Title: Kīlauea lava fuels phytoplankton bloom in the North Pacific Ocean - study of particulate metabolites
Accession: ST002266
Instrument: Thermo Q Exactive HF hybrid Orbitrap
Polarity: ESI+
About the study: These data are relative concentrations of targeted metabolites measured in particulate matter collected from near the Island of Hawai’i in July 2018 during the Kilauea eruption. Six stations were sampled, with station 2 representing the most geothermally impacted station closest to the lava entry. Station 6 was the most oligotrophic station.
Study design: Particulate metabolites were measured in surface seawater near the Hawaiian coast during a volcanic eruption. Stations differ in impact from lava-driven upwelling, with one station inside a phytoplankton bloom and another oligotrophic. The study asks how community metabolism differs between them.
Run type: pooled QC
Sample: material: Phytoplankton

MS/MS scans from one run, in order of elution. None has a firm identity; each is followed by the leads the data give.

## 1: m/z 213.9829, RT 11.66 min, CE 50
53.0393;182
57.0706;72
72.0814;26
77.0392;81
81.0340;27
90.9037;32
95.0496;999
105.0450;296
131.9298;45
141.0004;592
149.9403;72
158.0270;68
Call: No confident match or formula. The spectrum may be mixed.

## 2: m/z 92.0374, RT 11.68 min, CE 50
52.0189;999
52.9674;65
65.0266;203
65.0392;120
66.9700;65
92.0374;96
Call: Precursor loses HCN to 65.0266.

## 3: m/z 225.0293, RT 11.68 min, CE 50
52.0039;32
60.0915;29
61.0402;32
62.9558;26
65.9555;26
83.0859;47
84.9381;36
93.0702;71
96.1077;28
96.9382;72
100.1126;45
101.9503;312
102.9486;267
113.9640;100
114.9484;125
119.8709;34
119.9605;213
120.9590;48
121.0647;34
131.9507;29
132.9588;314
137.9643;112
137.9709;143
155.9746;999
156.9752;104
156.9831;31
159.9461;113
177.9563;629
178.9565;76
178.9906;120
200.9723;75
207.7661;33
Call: Likely inorganic or metal-containing ion. Estimated probability 0.80.

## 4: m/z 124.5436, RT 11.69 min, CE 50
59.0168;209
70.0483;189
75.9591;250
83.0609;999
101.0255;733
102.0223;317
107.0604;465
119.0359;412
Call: No confident match or formula. The spectrum may be mixed.

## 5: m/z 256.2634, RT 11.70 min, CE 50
53.0394;137 <C4H5+>
55.0550;117 <C4H7+>
57.0706;698 <C4H9+>
67.0548;136 <C5H7+>
69.0705;176 <C5H9+>
71.0862;138 <C5H11+>
74.0607;194 <C3H8NO+>
83.0861;128 <C6H11+>
88.0761;999 <C4H10NO+>
95.0496;698
102.0917;487 <C5H12NO+>
105.0450;181
116.1069;223 <C6H14NO+>
141.0002;395
176.9382;122
202.9708;106
205.1647;118
234.2188;103
241.9670;109
256.2628;894 <C16H34NO+ (precursor)>
Call: [M+H]+ of C16H33NO; probably Palmitamide, CCCCCCCCCCCCCCCC(N)=O or a near isomer. Estimated probability 0.77.
Possible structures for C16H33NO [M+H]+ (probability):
Palmitamide, CCCCCCCCCCCCCCCC(N)=O (0.77)
other (0.23)

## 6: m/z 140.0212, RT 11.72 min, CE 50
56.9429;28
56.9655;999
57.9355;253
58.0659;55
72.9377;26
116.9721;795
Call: Likely inorganic or metal-containing ion. Estimated probability 0.80.

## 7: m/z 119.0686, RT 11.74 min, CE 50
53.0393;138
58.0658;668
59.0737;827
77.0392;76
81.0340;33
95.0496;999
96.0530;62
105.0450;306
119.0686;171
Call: Composition C8H8N+; not identified further. The selected precursor is its M+1 isotope peak.

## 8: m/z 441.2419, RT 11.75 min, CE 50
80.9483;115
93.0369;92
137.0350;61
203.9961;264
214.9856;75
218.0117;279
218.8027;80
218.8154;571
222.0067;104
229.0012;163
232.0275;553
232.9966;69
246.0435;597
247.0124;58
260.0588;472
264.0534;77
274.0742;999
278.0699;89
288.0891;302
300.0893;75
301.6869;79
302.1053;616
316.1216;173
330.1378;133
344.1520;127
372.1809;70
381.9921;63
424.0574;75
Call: Ion formula probably C22H37N2O5S+.

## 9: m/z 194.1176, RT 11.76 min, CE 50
58.0659;253 <C3H8N+>
107.0495;71 <C7H7O+ loss of C4H9NO>
135.0441;999 <C8H7O2+ loss of C3H9N>
176.0707;22
194.1176;231 <C11H16NO2+ (precursor)>
Call: [M]+ of C11H16NO2; best candidate, uncertain: (4-carboxyphenyl)methyl-trimethylazanium, C[N+](C)(C)Cc1ccc(C(=O)O)cc1. Estimated probability 0.58.
Possible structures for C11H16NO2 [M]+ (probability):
(4-carboxyphenyl)methyl-trimethylazanium, C[N+](C)(C)Cc1ccc(C(=O)O)cc1 (0.58)
(3-carboxyphenyl)methyl-trimethylazanium, C[N+](C)(C)Cc1cccc(C(=O)O)c1 (0.06)
other (0.36)

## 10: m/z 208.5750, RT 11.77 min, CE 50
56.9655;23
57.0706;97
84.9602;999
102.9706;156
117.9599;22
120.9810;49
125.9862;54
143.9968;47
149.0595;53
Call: Likely inorganic or metal-containing ion. Estimated probability 0.80. The spectrum may be mixed.

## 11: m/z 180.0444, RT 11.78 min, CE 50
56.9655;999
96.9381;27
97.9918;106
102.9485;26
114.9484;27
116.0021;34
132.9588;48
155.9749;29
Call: Likely calcium adduct ion: CaC6H10N3O+. Estimated probability 0.90.

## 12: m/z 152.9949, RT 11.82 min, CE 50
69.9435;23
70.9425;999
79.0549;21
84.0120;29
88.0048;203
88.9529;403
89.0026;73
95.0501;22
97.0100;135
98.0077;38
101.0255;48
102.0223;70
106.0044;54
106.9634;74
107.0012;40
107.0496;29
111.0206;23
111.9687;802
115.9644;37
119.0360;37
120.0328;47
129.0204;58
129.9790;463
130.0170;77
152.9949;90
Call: Likely inorganic or metal-containing ion. Estimated probability 0.80.

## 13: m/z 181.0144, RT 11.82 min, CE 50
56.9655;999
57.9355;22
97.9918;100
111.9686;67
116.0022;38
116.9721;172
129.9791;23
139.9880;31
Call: Likely inorganic or metal-containing ion. Estimated probability 0.80. The spectrum may be mixed.

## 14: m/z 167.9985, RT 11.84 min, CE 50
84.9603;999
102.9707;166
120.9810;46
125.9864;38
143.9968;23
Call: Likely inorganic or metal-containing ion. Estimated probability 0.80. The spectrum may be mixed.

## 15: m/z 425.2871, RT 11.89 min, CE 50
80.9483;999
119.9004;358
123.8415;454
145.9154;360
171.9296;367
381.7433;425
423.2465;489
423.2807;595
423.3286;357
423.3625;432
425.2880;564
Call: Composition C22H42NaO6+; not identified further. Another ion of the same compound would help confirm this. Some main peaks are unassigned, so the spectrum may be mixed.

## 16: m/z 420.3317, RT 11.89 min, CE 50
57.0706;420 <C4H9+ (piece *CCCC)>
73.0290;142 <C3H5O2+>
75.9660;21
80.9484;52
95.8772;21
101.0598;27
154.9590;20
171.1378;999 <C10H19O2+ (piece *CCOC(=O)C(CC)CCCC)>
207.0051;21
219.7831;104
219.7963;53
Call: Likely Triethylene glycol bis(2-ethylhexanoate), CCCCC(CC)C(=O)OCCOCCOCCOC(=O)C(CC)CCCC (C22H42O6, [M+NH4]+). Estimated probability 0.84.
Possible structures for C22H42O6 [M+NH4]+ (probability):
Triethylene glycol bis(2-ethylhexanoate), CCCCC(CC)C(=O)OCCOCCOCCOC(=O)C(CC)CCCC (0.84)
other (0.16)
